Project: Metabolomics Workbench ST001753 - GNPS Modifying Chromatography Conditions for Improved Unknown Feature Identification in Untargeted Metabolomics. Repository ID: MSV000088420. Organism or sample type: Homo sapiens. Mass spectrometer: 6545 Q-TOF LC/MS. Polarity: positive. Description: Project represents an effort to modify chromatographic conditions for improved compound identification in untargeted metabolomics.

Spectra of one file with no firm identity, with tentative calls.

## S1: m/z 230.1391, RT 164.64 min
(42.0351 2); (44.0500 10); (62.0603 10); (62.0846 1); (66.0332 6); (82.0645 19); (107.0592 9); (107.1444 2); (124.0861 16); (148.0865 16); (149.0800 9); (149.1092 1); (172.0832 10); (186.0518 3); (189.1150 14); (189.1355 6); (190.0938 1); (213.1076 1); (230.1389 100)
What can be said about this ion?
Ion formula probably C12H16N5+. This spectrum alone may not be enough to confirm it. Confidence 0.79.

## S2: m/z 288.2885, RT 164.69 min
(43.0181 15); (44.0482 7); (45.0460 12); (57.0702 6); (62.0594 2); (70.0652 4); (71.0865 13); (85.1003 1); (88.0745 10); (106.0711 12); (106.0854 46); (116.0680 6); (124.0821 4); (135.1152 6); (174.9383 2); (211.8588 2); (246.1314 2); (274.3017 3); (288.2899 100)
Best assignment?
Likely formula C17H37NO2 ([M+H]+, ion C17H38NO2+). Confidence 0.84.
Candidates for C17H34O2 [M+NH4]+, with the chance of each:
  Methyl hexadecanoate, CCCCCCCCCCCCCCCC(=O)OC 0.19
  FA 17:0, CCCCCCCCCCCCCCCCC(=O)O 0.08
  not listed 0.73

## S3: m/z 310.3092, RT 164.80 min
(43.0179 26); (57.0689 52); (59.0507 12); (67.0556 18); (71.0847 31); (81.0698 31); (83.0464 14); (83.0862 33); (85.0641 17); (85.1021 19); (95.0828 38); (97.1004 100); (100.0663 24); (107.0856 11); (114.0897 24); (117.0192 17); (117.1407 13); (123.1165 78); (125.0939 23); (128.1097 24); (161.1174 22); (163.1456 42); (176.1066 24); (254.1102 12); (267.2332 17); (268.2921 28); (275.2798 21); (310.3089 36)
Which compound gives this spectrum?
Ion formula probably C20H40NO+. Confidence 0.83.

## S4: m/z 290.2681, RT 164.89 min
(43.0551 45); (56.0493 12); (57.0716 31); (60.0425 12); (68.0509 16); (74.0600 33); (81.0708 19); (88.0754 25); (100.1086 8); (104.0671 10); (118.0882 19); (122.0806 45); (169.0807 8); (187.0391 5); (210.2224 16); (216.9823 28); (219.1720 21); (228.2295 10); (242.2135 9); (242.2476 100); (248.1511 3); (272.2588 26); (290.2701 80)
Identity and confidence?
Losses from the precursor: H2O to 272.2588. [M+H]+ of C16H35NO3; a weak lead is N,N-bis(2-hydroxyethyl)dodecan-1-amine oxide, CCCCCCCCCCCC[N+]([O-])(CCO)CCO or something close to it. Confidence 0.63.
Candidates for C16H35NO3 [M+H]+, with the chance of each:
  N,N-bis(2-hydroxyethyl)dodecan-1-amine oxide, CCCCCCCCCCCC[N+]([O-])(CCO)CCO 0.63
  not listed 0.37

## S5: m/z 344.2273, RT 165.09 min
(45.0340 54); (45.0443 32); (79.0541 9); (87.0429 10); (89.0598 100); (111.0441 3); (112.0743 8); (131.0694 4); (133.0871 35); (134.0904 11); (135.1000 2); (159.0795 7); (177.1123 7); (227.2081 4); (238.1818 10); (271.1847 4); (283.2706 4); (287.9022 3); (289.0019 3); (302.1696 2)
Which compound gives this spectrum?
Fragments with one fitting formula: 89.0598 C4H9O2+, 87.0429 C4H7O2+, 79.0541 C6H7+, 45.0340 C2H5O+. No formula scored well. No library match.

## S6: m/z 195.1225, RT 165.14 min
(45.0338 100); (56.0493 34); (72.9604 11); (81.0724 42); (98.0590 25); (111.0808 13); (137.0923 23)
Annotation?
Fragments with one fitting formula: 56.0493 C3H6N+, 45.0338 C2H5O+. No formula scored well. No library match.

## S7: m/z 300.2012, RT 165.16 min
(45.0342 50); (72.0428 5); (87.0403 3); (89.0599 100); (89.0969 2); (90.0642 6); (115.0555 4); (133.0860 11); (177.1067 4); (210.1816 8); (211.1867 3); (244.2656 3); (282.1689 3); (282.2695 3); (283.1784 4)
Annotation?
[M+NH4]+ of C12H26O7, probably Hexaethylene glycol, OCCOCCOCCOCCOCCOCCO. Confidence 0.89.
Candidates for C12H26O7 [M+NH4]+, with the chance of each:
  Hexaethylene glycol, OCCOCCOCCOCCOCCOCCO 0.89
  not listed 0.11

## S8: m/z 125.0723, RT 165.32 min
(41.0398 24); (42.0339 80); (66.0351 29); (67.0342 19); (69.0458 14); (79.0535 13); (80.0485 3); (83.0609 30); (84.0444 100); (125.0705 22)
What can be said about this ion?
Losses from the precursor: C2H2O to 83.0609. Fragments with one fitting formula: 84.0444 C4H6NO+, 83.0609 C4H7N2+, 42.0339 C2H4N+. No formula scored well. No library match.
